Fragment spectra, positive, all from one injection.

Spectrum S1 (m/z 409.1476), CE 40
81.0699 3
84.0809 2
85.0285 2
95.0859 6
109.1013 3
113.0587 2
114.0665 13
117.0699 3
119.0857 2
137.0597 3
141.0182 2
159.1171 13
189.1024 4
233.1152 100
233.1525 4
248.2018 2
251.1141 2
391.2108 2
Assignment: Best ion formula, uncertain: C18H26NaO9+. Estimated probability 0.82.
Peak assignments: 95.0859 C7H11+; 159.1171 C12H15+; 233.1152 C12H18NaO3+; 233.1525 C13H22NaO2+

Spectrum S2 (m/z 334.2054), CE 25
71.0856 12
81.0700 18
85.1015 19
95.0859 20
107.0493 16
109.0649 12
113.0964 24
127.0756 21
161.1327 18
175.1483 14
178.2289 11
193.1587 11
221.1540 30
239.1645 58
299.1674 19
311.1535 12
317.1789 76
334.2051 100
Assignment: Best ion formula, uncertain: C16H32NO4S+. Estimated probability 0.57.
Peak assignments: 71.0856 C5H11+; 81.0700 C6H9+; 85.1015 C6H13+; 95.0859 C7H11+; 107.0493 C7H7O+; 109.0649 C7H9O+; 113.0964 C7H13O+; 127.0756 C7H11O2+; 161.1327 C12H17+; 175.1483 C13H19+; 193.1587 C13H21O+; 221.1540 C14H21O2+; 239.1645 C14H23O3+ (loss of C2H9NOS); 299.1674 C16H27O3S+ (loss of H2O + NH3); 317.1789 C16H29O4S+ (loss of NH3); 334.2051 C16H32NO4S+ (precursor)

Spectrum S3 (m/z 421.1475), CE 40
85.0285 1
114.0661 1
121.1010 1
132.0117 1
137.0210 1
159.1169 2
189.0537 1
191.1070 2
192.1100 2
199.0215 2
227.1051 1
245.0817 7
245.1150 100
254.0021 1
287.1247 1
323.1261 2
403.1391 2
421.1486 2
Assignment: Ion C19H26NaO9+, likely [M+Na]+ of C19H26O9; structure open. Estimated probability 0.74.
Peak assignments: 245.0817 C14H13O4+; 245.1150 C13H18NaO3+; 421.1486 C19H26NaO9+ (precursor)

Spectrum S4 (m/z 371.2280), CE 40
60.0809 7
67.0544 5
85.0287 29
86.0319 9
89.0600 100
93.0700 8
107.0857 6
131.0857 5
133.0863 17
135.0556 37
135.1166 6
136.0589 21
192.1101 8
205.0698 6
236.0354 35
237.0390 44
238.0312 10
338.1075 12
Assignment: Best ion formula, uncertain: C16H35O9+. This scan alone may not settle the call.

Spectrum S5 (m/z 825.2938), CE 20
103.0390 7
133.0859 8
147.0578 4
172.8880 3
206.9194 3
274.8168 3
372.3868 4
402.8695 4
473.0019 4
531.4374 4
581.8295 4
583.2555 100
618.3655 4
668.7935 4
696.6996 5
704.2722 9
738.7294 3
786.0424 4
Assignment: By mass alone: 133.0859 C6H13O3+, 103.0390 C4H7O3+.

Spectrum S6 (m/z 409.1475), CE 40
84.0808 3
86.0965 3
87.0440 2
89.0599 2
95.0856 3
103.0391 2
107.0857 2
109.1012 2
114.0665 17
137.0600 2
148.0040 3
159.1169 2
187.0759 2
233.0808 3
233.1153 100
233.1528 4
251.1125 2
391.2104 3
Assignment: Best ion formula, uncertain: C18H26NaO9+. Estimated probability 0.82.
Peak assignments: 233.1153 C12H18NaO3+

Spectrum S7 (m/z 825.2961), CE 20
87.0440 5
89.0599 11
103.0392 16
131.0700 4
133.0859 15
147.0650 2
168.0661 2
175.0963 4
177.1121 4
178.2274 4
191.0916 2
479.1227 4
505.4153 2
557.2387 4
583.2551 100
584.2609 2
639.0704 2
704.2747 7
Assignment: By mass alone: 133.0859 C6H13O3+, 103.0392 C4H7O3+, 89.0599 C4H9O2+, 87.0440 C4H7O2+. Possible markers: 133.0859 (polyethylene glycol unit).

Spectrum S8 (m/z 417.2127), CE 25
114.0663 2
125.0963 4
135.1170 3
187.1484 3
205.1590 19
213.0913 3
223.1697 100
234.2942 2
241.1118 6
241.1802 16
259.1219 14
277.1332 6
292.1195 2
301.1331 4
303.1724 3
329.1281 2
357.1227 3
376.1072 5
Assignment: Best ion formula, uncertain: C20H33O9+. Estimated probability 0.56.
Peak assignments: 125.0963 C8H13O+; 205.1590 C14H21O+; 223.1697 C14H23O2+; 241.1802 C14H25O3+

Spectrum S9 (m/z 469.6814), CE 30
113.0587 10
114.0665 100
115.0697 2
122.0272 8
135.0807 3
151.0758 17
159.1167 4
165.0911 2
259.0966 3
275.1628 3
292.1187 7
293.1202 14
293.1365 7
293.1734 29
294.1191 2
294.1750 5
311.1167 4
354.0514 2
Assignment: By mass alone: 151.0758 C9H11O2+, 114.0665 C4H8N3O+.

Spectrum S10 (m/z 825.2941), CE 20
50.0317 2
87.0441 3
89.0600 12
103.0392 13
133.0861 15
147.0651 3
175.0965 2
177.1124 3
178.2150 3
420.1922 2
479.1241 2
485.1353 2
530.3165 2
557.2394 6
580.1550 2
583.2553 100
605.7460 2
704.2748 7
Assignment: By mass alone: 133.0861 C6H13O3+, 103.0392 C4H7O3+, 89.0600 C4H9O2+. Possible markers: 133.0861 (polyethylene glycol unit).

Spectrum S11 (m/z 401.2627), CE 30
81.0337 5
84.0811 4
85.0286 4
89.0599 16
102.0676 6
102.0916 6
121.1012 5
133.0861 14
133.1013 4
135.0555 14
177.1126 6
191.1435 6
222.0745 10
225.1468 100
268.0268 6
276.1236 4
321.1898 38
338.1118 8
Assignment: By mass alone: 133.0861 C6H13O3+, 102.0916 C5H12NO+, 89.0599 C4H9O2+, 81.0337 C5H5O+. Possible markers: 89.0599 (polyethylene glycol unit).

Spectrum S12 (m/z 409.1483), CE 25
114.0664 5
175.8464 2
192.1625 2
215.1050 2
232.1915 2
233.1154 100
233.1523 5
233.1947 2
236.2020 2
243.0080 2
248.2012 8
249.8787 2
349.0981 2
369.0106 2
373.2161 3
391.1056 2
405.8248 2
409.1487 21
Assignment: Ion C18H26NaO9+, likely [M+Na]+ of C18H26O9; structure open. This scan alone may not settle the call. Estimated probability 0.87.
Peak assignments: 233.1154 C12H18NaO3+; 233.1523 C13H22NaO2+; 409.1487 C18H26NaO9+ (precursor)

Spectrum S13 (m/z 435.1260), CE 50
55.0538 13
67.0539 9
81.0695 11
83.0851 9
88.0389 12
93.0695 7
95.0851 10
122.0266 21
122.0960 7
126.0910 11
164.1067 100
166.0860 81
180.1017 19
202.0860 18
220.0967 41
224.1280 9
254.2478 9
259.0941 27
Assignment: Precursor loses C6H8O6 to 259.0941. By mass alone: 67.0539 C5H7+.

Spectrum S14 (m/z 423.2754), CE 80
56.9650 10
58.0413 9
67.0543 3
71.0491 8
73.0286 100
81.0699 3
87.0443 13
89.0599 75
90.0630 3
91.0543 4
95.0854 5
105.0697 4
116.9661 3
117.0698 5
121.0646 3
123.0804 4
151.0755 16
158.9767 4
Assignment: By mass alone: 151.0755 C9H11O2+, 89.0599 C4H9O2+, 87.0443 C4H7O2+, 73.0286 C3H5O2+, 71.0491 C4H7O+. Possible markers: 89.0599 (polyethylene glycol unit). Candidate ion formulas, none certain: C24H39O6+, score 0.42.

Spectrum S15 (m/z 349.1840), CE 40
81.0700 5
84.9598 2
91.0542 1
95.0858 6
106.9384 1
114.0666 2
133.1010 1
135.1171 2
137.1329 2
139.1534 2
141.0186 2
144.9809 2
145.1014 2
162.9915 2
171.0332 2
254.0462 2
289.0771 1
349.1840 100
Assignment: By mass alone: 145.1014 C11H13+, 141.0186 C6H5O4+, 137.1329 C10H17+, 135.1171 C10H15+, 133.1010 C10H13+, 114.0666 C4H8N3O+, 95.0858 C7H11+, 91.0542 C7H7+, 81.0700 C6H9+. Possible markers: 91.0542 (benzyl or tropylium).

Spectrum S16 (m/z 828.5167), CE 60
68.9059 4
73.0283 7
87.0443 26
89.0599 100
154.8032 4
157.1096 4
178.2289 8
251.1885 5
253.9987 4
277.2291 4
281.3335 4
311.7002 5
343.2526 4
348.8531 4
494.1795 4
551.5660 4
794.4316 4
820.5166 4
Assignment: Likely OCCOCCOCCOCCOCCOCCOCCOCCOCCOCCOCCOCCOCCOCCOCCOCCOCCOCCO (C36H74O19, [M+NH4]+). Estimated probability 0.72.
Peak assignments: 73.0283 C3H5O2+; 87.0443 C4H7O2+; 89.0599 C4H9O2+ (piece *CCOCCO)

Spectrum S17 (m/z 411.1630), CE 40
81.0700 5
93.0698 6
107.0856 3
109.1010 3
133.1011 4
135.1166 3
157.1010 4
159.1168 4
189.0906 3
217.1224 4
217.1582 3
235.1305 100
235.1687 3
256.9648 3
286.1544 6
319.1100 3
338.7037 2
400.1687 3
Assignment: Ion C18H28NaO9+, likely [M+Na]+ of C18H28O9; structure open. Estimated probability 0.86.
Peak assignments: 81.0700 C6H9+; 93.0698 C7H9+; 157.1010 C12H13+; 159.1168 C12H15+; 235.1305 C12H20NaO3+

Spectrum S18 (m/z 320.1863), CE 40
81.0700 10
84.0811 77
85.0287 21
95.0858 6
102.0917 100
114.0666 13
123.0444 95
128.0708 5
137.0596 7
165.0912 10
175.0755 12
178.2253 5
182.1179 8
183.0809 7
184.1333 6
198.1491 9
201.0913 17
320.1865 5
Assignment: Ion C18H26NO4+, likely [M+H]+ of C18H25NO4; structure open. Estimated probability 0.89.
Peak assignments: 81.0700 C6H9+; 84.0811 C5H10N+; 85.0287 C4H5O2+; 95.0858 C7H11+; 102.0917 C5H12NO+; 123.0444 C7H7O2+; 128.0708 C6H10NO2+; 137.0596 C8H9O2+; 165.0912 C10H13O2+; 175.0755 C11H11O2+; 182.1179 C10H16NO2+; 184.1333 C10H18NO2+; 198.1491 C11H20NO2+; 201.0913 C13H13O2+; 320.1865 C18H26NO4+ (precursor)

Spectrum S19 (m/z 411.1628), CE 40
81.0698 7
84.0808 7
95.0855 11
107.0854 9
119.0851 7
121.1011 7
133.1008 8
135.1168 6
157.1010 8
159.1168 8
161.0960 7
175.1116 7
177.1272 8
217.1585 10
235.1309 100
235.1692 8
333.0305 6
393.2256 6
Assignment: Best ion formula, uncertain: C18H28NaO9+. Estimated probability 0.57.
Peak assignments: 81.0698 C6H9+; 95.0855 C7H11+; 107.0854 C8H11+; 119.0851 C9H11+; 121.1011 C9H13+; 133.1008 C10H13+; 135.1168 C10H15+; 157.1010 C12H13+; 159.1168 C12H15+; 161.0960 C11H13O+; 175.1116 C12H15O+; 177.1272 C12H17O+; 217.1585 C15H21O+; 235.1309 C12H20NaO3+; 235.1692 C15H23O2+

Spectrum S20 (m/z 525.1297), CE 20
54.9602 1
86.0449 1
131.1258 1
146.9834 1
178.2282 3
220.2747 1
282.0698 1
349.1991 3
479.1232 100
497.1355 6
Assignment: Candidate ion formulas, none certain: C29H21N2O8+, score 0.82. The first would be C29H20N2O8 as [M+H]+. Under C29H21N2O8+: assigned ions: 497.1355 C28H21N2O7+, 479.1232 C28H19N2O6+.

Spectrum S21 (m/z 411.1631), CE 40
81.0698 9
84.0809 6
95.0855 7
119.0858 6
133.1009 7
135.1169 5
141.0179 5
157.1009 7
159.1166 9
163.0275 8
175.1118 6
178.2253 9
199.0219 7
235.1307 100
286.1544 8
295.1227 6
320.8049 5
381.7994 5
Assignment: Best ion formula, uncertain: C18H28NaO9+. Estimated probability 0.67.
Peak assignments: 81.0698 C6H9+; 95.0855 C7H11+; 119.0858 C9H11+; 133.1009 C10H13+; 135.1169 C10H15+; 141.0179 C6H5O4+; 157.1009 C12H13+; 159.1166 C12H15+; 175.1118 C12H15O+; 199.0219 C6H8NaO6+; 235.1307 C12H20NaO3+

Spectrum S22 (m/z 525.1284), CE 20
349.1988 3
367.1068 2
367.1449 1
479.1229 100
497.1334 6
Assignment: Precursor loses CH2O2 to 479.1229. Candidate ion formulas, none certain: C25H30KN2O4S2+, score 0.14.

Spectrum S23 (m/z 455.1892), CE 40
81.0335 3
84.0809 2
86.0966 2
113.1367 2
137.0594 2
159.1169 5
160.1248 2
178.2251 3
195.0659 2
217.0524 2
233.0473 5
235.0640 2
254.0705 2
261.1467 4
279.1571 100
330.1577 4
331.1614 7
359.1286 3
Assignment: Ion C20H32NaO10+, likely [M+Na]+ of C20H32O10; structure open. Estimated probability 0.81.
Peak assignments: 159.1169 C12H15+; 279.1571 C14H24NaO4+; 331.1614 C12H27O10+

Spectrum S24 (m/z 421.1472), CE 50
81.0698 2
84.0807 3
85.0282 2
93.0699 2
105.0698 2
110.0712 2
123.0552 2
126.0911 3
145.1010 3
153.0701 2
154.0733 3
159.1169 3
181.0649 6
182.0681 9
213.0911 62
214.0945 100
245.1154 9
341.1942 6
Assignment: Ion formula C19H26NaO9+; adduct and structure open. This scan alone may not settle the call.

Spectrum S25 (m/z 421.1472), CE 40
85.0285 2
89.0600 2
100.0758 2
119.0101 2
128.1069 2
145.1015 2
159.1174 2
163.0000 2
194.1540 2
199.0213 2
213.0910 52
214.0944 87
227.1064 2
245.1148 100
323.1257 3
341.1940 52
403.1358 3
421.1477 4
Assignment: Best ion formula, uncertain: C19H26NaO9+. Estimated probability 0.57.
Peak assignments: 213.0910 C14H13O2+; 245.1148 C13H18NaO3+; 421.1477 C19H26NaO9+ (precursor)

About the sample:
Organism listed for the study: Homo sapiens
Title: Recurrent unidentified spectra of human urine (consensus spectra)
